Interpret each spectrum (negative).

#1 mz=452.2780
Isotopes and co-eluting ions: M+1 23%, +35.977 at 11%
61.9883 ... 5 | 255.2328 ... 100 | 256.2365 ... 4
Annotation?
Tentatively the lipid LPE 16:0 (C21H44NO7P, [M-H]-). Confidence 0.65. Retention 183 s. Energy setting: 30.
Assigned peaks: m/z 255.2328 C16H31O2-

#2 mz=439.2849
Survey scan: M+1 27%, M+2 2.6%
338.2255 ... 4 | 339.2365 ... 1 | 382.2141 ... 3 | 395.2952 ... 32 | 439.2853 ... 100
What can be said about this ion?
C28H39O4-; most likely C28H40O4 as [M-H]-. No structure assigned. Confidence 0.89. Retention 183 s. Energy setting: 30.
Assigned peaks: m/z 338.2255 C23H30O2-•; m/z 382.2141 C24H30O4-•; m/z 395.2952 C27H39O2- loss of CO2; m/z 439.2853 C28H39O4- (precursor)

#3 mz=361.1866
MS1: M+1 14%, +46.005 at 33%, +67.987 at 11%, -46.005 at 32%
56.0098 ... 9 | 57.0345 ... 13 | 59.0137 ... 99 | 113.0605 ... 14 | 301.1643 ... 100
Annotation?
Composition C17H29O8-; not identified further. Confidence 0.94. Retention 183 s. Energy setting: 30.
Assigned peaks: m/z 57.0345 C3H5O-; m/z 59.0137 C2H3O2-; m/z 113.0605 C6H9O2-

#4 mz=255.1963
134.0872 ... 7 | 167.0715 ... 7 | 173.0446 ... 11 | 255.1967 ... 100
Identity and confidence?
Best ion formula, uncertain: C15H27O3-. A better scan would help confirm this. The spectrum may be mixed. Retention 183 s. Energy setting: 30.

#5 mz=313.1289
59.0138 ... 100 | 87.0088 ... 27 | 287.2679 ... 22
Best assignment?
Best ion formula, uncertain: C15H21O7-. Confidence 0.85. The spectrum may be mixed. Retention 184 s. Energy setting: 30.
Assigned peaks: m/z 59.0138 C2H3O2-; m/z 87.0088 C3H3O3-

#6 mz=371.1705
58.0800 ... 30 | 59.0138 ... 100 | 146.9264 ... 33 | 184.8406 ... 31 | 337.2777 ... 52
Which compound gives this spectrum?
Best ion formula, uncertain: C18H27O8-. The spectrum may be mixed. Retention 184 s. Energy setting: 30.

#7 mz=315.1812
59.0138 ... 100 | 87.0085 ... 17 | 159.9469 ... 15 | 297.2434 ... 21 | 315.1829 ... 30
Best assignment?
Best ion formula, uncertain: C16H27O6-. Confidence 0.65. The spectrum may be mixed. Retention 184 s. Energy setting: 30.
Assigned peaks: m/z 59.0138 C2H3O2-; m/z 87.0085 C3H3O3-; m/z 315.1829 C16H27O6- (precursor)

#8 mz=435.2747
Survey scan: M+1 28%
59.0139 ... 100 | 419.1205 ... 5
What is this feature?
Composition C25H39O6-; not identified further. A better scan would help confirm this. Confidence 0.93. Retention 185 s. Energy setting: 30.
Assigned peaks: m/z 59.0139 C2H3O2-

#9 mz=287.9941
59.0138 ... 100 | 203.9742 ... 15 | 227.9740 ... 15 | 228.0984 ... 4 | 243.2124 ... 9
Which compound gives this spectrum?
Ranked ion formulas (unconfirmed): C6H11NO8PS-, score 0.46. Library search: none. The spectrum may be mixed. Retention 185 s. Energy setting: 30.

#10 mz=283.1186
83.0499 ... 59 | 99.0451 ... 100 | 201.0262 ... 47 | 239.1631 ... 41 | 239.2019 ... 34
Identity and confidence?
Best ion formula, uncertain: C14H19O6-. Confidence 0.54. The spectrum may be mixed. Retention 185 s. Energy setting: 30.
Assigned peaks: m/z 83.0499 C5H7O-; m/z 99.0451 C5H7O2-

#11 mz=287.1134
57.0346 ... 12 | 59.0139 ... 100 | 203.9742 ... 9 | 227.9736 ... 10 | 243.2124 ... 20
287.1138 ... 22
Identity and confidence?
Best ion formula, uncertain: C13H19O7-. Confidence 0.72. The spectrum may be mixed. Retention 185 s. Energy setting: 30.
Assigned peaks: m/z 57.0346 C3H5O-; m/z 59.0139 C2H3O2-; m/z 287.1138 C13H19O7- (precursor)

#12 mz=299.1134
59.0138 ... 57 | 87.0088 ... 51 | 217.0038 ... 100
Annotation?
Composition C14H19O7-; not identified further. A better scan would help confirm this. Confidence 0.96. The spectrum may be mixed. Retention 185 s. Energy setting: 30.
Assigned peaks: m/z 59.0138 C2H3O2-; m/z 87.0088 C3H3O3-

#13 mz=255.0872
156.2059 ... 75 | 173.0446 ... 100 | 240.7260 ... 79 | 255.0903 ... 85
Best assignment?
Composition C12H15O6-; not identified further. A better scan would help confirm this. The spectrum may be mixed. Retention 185 s. Energy setting: 30.

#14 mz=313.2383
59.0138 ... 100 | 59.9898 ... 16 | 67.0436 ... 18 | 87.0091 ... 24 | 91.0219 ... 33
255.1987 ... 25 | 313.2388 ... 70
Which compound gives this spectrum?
Composition C18H33O4-; not identified further. A better scan would help confirm this. Confidence 0.94. The spectrum may be mixed. Retention 185 s. Energy setting: 30.
Assigned peaks: m/z 59.0138 C2H3O2-; m/z 87.0091 C3H3O3-; m/z 313.2388 C18H33O4- (precursor)

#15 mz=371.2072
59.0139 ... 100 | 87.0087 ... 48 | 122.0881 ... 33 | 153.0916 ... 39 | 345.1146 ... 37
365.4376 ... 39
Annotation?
Best ion formula, uncertain: C19H31O7-. Confidence 0.59. The spectrum may be mixed. Retention 185 s. Energy setting: 30.
Assigned peaks: m/z 59.0139 C2H3O2-; m/z 87.0087 C3H3O3-; m/z 153.0916 C9H13O2-

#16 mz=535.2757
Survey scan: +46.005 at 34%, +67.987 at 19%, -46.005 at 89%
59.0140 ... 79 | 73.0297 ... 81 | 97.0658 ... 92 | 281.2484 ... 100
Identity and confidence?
Best ion formula, uncertain: C25H43O12-. Another ion of the same compound would help confirm this. Confidence 0.76. Retention 185 s. Energy setting: 30.
Assigned peaks: m/z 59.0140 C2H3O2-; m/z 73.0297 C3H5O2-; m/z 97.0658 C6H9O-; m/z 281.2484 C18H33O2-

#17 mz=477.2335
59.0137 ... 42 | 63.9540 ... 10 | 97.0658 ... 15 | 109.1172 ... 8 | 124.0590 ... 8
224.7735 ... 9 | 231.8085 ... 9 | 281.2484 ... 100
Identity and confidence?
Best ion formula, uncertain: C22H37O11-. A better scan would help confirm this. Confidence 0.71. The spectrum may be mixed. Retention 185 s. Energy setting: 30.
Assigned peaks: m/z 59.0137 C2H3O2-; m/z 97.0658 C6H9O-; m/z 281.2484 C18H33O2-

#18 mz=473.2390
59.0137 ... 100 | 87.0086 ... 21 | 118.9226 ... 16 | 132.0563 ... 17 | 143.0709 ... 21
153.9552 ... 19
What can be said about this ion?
No confident formula. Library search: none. The spectrum may be mixed. Retention 186 s. Energy setting: 30.

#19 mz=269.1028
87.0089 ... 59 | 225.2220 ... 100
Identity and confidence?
Best ion formula, uncertain: C13H17O6-. A better scan would help confirm this. The spectrum may be mixed. Retention 186 s. Energy setting: 30.

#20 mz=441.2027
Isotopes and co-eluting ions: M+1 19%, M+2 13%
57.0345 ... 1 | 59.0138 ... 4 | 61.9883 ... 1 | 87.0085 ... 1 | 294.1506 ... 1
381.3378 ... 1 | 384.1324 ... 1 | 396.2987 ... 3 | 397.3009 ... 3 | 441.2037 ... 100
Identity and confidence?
No confident formula. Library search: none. Retention 186 s. Energy setting: 30.

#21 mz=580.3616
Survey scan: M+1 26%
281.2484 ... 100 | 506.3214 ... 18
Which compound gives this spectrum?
Tentatively the lipid LPC 18:1 (C26H52NO7P, [M+CH3COO]-). Confidence 0.51. Retention 186 s. Energy setting: 30.
Assigned peaks: m/z 281.2484 C18H33O2-

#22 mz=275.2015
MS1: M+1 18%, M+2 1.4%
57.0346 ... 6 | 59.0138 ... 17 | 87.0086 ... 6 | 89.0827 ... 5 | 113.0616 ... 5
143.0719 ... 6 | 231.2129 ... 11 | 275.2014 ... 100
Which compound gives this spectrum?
Tentatively the lipid FA 18:4 (C18H28O2, [M-H]-). Confidence 0.57. Retention 186 s. Energy setting: 30.
Assigned peaks: m/z 57.0346 C3H5O-; m/z 59.0138 C2H3O2-; m/z 113.0616 C6H9O2-; m/z 275.2014 C18H27O2- (precursor)

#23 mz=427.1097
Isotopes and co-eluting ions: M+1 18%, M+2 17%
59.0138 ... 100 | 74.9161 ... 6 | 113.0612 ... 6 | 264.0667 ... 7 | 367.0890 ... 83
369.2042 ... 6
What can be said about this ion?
Neutral losses: C2H4O2 to 367.0890. Ranked ion formulas (unconfirmed): C16H27O9S2-, score 0.24. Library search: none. Retention 186 s. Energy setting: 30.

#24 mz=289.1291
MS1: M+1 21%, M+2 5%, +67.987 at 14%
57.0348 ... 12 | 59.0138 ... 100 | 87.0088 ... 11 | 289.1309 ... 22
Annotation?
Best ion formula, uncertain: C13H21O7-. Confidence 0.77. Retention 186 s. Energy setting: 30.
Assigned peaks: m/z 57.0348 C3H5O-; m/z 59.0138 C2H3O2-; m/z 87.0088 C3H3O3-; m/z 289.1309 C13H21O7- (precursor)

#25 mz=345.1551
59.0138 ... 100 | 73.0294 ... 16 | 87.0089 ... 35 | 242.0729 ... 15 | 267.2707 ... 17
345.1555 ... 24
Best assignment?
Best ion formula, uncertain: C16H25O8-. Confidence 0.84. The spectrum may be mixed. Retention 186 s. Energy setting: 30.
Assigned peaks: m/z 59.0138 C2H3O2-; m/z 73.0294 C3H5O2-; m/z 87.0089 C3H3O3-; m/z 345.1555 C16H25O8- (precursor)

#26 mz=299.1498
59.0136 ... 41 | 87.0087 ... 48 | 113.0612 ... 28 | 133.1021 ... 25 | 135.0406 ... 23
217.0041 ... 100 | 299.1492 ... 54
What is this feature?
Best ion formula, uncertain: C15H23O6-. Another ion of the same compound would help confirm this. Confidence 0.70. The spectrum may be mixed. Retention 186 s. Energy setting: 30.
Assigned peaks: m/z 59.0136 C2H3O2-; m/z 87.0087 C3H3O3-; m/z 113.0612 C6H9O2-; m/z 133.1021 C10H13-; m/z 299.1492 C15H23O6- (precursor)

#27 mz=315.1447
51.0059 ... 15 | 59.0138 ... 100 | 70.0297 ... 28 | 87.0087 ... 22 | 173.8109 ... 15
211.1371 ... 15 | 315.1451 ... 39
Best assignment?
Best ion formula, uncertain: C15H23O7-. A better scan would help confirm this. Confidence 0.84. The spectrum may be mixed. Retention 186 s. Energy setting: 30.
Assigned peaks: m/z 59.0138 C2H3O2-; m/z 87.0087 C3H3O3-; m/z 315.1451 C15H23O7- (precursor)

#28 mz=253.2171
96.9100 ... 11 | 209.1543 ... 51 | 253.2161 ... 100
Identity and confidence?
Composition C16H29O2-; not identified further. A better scan would help confirm this. Confidence 0.98. The spectrum may be mixed. Retention 187 s. Energy setting: 30.
Assigned peaks: m/z 209.1543 C13H21O2- loss of C3H8; m/z 253.2161 C16H29O2- (precursor)

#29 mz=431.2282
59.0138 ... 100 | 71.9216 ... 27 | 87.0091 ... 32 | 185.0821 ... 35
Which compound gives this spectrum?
Composition C21H35O9-; not identified further. A better scan would help confirm this. Confidence 0.94. The spectrum may be mixed. Retention 187 s. Energy setting: 30.
Assigned peaks: m/z 59.0138 C2H3O2-; m/z 87.0091 C3H3O3-; m/z 185.0821 C9H13O4-

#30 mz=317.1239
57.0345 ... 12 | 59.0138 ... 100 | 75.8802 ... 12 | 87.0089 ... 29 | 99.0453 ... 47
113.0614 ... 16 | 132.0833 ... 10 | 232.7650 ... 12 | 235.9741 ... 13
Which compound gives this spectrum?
Composition C14H21O8-; not identified further. A better scan would help confirm this. Confidence 0.96. The spectrum may be mixed. Retention 187 s. Energy setting: 30.
Assigned peaks: m/z 57.0345 C3H5O-; m/z 59.0138 C2H3O2-; m/z 87.0089 C3H3O3-; m/z 99.0453 C5H7O2-; m/z 113.0614 C6H9O2-

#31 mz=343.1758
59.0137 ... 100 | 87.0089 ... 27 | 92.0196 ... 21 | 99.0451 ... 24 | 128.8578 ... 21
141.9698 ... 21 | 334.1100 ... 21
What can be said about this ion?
Best ion formula, uncertain: C17H27O7-. Confidence 0.74. The spectrum may be mixed. Retention 187 s. Energy setting: 30.
Assigned peaks: m/z 59.0137 C2H3O2-; m/z 87.0089 C3H3O3-; m/z 99.0451 C5H7O2-

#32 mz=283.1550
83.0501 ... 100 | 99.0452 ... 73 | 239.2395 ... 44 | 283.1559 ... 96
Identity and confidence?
Best ion formula, uncertain: C15H23O5-. Confidence 0.73. The spectrum may be mixed. Retention 187 s. Energy setting: 30.
Assigned peaks: m/z 83.0501 C5H7O-; m/z 99.0452 C5H7O2-; m/z 283.1559 C15H23O5- (precursor)

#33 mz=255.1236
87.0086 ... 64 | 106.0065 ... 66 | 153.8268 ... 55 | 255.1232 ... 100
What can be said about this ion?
Composition C13H19O5-; not identified further. A better scan would help confirm this. Confidence 0.93. The spectrum may be mixed. Retention 187 s. Energy setting: 30.
Assigned peaks: m/z 87.0086 C3H3O3-; m/z 255.1232 C13H19O5- (precursor)

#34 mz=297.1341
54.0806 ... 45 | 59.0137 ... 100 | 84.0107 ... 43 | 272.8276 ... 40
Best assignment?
Best ion formula, uncertain: C15H21O6-. The spectrum may be mixed. Retention 187 s. Energy setting: 30.

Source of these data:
Species: Caenorhabditis elegans
Instrument: Thermo Orbitrap ID-X Tribrid
Material: whole worms (day 1 adults)
Genotype: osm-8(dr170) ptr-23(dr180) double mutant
Medium: NGM plates with OP50, 51 mM NaCl
Time: day 1 adult
Method: negative mode lipidomics, C18
This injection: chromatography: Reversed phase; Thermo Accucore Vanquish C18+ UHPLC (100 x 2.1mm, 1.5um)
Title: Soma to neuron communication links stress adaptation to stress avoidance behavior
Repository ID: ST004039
